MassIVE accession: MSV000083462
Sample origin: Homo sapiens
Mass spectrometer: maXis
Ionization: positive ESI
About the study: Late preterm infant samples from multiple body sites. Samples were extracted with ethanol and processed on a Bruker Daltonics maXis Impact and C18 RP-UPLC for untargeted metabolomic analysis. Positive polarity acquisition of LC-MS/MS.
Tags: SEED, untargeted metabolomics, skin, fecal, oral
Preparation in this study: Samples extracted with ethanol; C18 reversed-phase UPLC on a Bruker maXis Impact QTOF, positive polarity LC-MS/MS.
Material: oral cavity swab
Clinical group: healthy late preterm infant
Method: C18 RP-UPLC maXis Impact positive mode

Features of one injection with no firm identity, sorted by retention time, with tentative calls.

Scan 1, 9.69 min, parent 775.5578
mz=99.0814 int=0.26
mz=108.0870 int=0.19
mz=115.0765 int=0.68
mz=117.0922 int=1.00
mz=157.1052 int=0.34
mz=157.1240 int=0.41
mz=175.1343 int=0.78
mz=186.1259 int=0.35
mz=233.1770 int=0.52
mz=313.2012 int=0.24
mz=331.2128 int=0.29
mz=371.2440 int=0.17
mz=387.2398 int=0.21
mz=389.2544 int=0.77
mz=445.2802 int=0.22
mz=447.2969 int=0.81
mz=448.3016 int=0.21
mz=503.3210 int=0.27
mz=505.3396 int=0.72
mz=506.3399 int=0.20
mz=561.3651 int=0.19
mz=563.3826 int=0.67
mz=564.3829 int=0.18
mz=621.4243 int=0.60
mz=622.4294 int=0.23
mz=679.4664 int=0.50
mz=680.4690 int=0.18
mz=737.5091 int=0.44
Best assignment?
No formula scored well. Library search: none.

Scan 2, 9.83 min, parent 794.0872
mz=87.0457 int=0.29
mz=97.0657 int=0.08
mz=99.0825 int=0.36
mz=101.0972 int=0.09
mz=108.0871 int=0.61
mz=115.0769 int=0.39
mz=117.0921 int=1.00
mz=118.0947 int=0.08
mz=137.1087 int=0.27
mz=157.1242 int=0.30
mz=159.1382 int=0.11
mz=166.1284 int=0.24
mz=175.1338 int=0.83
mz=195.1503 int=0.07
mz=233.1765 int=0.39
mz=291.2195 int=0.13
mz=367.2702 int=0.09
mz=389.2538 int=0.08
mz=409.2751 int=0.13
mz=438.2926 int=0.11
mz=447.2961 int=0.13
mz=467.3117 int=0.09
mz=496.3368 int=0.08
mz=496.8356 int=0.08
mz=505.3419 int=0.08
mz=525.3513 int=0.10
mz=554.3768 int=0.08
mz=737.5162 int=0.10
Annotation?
Fragments with one fitting formula: 137.1087 C8H13N2+, 99.0825 C6H11O+, 87.0457 C4H7O2+. No formula scored well. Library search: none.

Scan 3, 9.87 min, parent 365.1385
mz=163.0747 int=0.06
mz=243.1038 int=0.10 (C15H15O3+)
mz=363.1827 int=0.04
mz=365.1371 int=1.00 (C20H22NaO5+ (precursor))
Annotation?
Best ion formula, uncertain: C20H22NaO5+. A better scan would help confirm this.

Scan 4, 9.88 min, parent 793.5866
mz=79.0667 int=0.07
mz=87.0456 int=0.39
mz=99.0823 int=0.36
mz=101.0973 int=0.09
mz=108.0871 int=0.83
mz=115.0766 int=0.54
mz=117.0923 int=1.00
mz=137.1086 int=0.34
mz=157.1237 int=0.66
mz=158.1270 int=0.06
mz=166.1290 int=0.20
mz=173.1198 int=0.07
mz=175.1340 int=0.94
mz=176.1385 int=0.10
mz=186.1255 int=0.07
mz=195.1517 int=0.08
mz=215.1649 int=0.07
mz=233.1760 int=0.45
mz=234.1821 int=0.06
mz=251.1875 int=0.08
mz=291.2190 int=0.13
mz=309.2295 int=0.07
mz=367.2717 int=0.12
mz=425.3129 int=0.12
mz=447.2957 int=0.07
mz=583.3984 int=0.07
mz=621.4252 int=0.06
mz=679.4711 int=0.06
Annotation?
Fragments with one fitting formula: 137.1086 C8H13N2+, 87.0456 C4H7O2+. No formula scored well. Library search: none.

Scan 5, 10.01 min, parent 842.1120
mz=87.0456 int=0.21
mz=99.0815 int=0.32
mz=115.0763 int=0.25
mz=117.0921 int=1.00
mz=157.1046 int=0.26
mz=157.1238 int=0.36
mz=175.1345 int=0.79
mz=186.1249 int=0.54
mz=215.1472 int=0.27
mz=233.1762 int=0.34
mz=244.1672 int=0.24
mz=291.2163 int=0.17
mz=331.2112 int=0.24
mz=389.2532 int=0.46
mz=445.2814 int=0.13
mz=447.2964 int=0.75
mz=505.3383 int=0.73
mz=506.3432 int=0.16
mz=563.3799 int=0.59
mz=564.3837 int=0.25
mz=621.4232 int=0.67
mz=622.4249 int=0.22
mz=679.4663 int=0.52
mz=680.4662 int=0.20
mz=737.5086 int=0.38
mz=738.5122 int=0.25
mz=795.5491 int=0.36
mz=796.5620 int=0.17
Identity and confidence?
Fragments with one fitting formula: 87.0456 C4H7O2+. No formula scored well. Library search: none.

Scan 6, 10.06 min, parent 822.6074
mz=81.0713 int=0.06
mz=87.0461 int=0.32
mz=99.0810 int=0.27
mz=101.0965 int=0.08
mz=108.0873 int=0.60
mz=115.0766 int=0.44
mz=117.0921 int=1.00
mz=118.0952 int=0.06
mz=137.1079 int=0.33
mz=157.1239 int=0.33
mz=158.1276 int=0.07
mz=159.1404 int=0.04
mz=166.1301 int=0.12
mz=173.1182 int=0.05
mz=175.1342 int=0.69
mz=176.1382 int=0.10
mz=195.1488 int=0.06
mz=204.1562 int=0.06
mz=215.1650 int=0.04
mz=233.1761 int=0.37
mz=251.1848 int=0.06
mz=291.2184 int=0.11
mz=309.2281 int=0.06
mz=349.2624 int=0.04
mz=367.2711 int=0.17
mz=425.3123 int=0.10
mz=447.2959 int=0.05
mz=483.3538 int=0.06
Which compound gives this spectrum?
Fragments with one fitting formula: 87.0461 C4H7O2+, 81.0713 C6H9+. No formula scored well. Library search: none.

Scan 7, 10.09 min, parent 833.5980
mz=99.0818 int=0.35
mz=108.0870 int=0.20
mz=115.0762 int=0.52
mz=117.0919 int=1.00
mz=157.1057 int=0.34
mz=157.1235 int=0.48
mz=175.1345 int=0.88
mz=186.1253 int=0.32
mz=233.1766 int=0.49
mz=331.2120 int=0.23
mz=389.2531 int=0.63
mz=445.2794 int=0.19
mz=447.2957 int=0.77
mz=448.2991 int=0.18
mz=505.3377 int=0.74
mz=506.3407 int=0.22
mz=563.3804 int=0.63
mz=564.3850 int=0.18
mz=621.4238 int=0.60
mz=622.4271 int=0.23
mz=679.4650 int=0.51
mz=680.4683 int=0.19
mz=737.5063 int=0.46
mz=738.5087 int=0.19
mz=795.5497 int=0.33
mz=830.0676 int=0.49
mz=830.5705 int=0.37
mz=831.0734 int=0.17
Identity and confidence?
No formula scored well. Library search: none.

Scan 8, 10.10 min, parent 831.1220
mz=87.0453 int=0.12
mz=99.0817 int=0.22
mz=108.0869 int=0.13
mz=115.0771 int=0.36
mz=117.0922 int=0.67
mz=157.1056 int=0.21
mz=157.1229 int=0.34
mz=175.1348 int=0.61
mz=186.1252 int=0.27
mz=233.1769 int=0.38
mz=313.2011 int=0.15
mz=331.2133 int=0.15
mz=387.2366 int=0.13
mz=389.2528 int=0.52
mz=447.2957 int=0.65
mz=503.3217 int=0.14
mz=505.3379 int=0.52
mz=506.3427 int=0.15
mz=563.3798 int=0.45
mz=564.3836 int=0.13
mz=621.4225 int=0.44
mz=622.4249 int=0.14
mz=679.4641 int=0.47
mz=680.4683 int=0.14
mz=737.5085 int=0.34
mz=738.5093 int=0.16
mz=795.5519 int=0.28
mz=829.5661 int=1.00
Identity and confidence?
Fragments with one fitting formula: 87.0453 C4H7O2+. No formula scored well. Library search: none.

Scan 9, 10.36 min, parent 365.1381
mz=105.0344 int=0.08 (C7H5O+)
mz=243.1013 int=0.10
mz=365.1382 int=1.00 (C20H22NaO5+ (precursor))
What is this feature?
Best ion formula, uncertain: C20H22NaO5+. A better scan would help confirm this.

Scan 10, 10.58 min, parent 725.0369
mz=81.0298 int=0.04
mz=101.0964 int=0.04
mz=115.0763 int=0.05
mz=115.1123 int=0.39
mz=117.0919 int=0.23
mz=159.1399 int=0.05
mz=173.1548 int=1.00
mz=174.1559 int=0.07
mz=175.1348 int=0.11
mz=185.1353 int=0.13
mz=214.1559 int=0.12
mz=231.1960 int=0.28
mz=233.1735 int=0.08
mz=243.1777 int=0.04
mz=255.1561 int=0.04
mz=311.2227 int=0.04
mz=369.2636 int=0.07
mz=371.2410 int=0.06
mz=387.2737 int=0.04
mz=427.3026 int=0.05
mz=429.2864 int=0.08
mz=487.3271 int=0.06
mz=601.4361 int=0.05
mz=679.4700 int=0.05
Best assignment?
Tentative formulas, best first: C21H27O24P2+ (score 0.10, explains 72%). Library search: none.

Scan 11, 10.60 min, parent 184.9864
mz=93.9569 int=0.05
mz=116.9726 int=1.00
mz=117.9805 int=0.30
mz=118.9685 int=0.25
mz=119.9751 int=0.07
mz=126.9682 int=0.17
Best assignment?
Likely inorganic or metal-containing ion.

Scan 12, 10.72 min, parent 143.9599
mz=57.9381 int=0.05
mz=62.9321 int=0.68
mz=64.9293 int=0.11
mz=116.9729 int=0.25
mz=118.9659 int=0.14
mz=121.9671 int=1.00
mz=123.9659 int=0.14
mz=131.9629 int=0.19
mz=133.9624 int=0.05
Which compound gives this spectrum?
Likely inorganic or metal-containing ion.

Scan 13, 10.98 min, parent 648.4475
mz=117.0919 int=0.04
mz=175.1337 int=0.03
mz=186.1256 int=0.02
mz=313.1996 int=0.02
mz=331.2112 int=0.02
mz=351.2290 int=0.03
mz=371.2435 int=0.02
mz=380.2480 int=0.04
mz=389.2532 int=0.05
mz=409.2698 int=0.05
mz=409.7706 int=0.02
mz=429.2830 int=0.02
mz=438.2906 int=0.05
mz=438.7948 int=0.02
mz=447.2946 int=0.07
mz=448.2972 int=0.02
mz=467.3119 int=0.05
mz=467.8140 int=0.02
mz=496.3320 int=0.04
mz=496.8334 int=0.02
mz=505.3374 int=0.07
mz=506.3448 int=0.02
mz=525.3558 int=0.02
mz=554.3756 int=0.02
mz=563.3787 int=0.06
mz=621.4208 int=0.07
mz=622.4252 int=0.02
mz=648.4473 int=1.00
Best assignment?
Tentative formulas, best first: C37H62NO8+ (score 0.32, explains 83%). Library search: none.

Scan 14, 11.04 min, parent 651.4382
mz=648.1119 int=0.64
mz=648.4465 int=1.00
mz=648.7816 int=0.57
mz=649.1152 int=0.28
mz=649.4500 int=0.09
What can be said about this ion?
Best ion formula, uncertain: C35H65NaO7P+. Another ion of the same compound would help confirm this. Some main peaks are unassigned, so the spectrum may be mixed.

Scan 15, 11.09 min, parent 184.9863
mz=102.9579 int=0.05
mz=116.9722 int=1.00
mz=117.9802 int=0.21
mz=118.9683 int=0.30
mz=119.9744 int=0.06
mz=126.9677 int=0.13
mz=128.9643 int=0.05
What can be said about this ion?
Likely inorganic or metal-containing ion.

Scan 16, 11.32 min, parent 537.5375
mz=281.2971 int=0.14 (C18H37N2+)
mz=282.2803 int=1.00 (C18H36NO+)
mz=283.2844 int=0.19
mz=299.3080 int=0.24 (C18H39N2O+)
mz=300.3091 int=0.06
mz=381.8039 int=0.04
mz=426.7992 int=0.04
Identity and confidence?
Tentatively N-[2-(hexadecanoylamino)ethyl]hexadecanamide, CCCCCCCCCCCCCCCC(=O)NCCNC(=O)CCCCCCCCCCCCCCC or a related isomer (C34H68N2O2, [M+H]+). Likely class: Fatty Acyls.
Candidates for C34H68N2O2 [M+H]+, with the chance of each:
N-[2-(hexadecanoylamino)ethyl]hexadecanamide, CCCCCCCCCCCCCCCC(=O)NCCNC(=O)CCCCCCCCCCCCCCC, p=0.66
something else, p=0.34

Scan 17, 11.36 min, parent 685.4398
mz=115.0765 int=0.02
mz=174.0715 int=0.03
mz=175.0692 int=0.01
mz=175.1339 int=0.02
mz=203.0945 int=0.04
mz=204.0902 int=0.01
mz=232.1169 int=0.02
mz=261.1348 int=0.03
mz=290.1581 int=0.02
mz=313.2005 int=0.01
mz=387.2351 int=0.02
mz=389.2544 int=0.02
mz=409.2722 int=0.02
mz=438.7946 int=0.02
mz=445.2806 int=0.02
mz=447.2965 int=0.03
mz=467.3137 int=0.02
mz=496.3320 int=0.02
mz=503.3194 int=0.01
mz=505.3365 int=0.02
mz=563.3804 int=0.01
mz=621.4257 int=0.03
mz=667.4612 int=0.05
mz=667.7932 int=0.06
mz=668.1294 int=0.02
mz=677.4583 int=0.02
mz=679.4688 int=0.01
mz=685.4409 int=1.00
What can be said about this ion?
The ion is C42H63NaO4P+. Another ion of the same compound would help confirm this.

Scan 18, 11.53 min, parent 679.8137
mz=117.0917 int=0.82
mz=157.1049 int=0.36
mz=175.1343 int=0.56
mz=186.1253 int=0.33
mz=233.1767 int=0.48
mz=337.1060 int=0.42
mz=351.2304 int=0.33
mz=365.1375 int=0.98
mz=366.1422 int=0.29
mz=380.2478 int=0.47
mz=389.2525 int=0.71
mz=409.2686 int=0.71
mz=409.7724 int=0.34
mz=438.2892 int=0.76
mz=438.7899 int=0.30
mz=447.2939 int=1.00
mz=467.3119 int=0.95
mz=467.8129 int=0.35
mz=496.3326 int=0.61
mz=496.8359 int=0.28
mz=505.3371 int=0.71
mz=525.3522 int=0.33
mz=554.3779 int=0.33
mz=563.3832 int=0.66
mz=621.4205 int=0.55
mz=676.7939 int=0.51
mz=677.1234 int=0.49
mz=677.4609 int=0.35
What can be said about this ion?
No formula scored well. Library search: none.

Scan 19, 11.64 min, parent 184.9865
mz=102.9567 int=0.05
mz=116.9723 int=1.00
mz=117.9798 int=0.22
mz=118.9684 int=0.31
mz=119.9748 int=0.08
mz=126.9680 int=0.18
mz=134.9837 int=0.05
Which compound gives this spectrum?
Likely inorganic or metal-containing ion.
